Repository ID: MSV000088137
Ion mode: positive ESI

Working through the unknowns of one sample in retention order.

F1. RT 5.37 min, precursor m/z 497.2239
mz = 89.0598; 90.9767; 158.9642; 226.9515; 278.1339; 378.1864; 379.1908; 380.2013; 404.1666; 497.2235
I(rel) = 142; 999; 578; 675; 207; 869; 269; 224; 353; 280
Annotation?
Best ion formula, uncertain: C31H30FN2O3+. This scan alone may not settle the call.

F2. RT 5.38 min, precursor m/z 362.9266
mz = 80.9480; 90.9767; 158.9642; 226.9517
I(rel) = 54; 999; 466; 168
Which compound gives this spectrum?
Likely inorganic or metal-containing ion. Confidence 0.80.

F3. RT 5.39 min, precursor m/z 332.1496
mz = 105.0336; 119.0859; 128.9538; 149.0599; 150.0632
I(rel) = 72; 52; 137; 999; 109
assignment = C7H5O+; C9H11+; -; C9H9O2+; -
What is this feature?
Ion C18H22NO5+, likely [M+NH4]+ of C18H18O5; structure open. This scan alone may not settle the call. Confidence 0.82.
Candidates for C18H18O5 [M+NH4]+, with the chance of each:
Diethylene glycol dibenzoate, O=C(OCCOCCOC(=O)c1ccccc1)c1ccccc1 0.13
1-(1-benzoyloxyethoxy)ethyl benzoate, CC(OC(=O)c1ccccc1)OC(C)OC(=O)c1ccccc1 0.04
something else 0.83
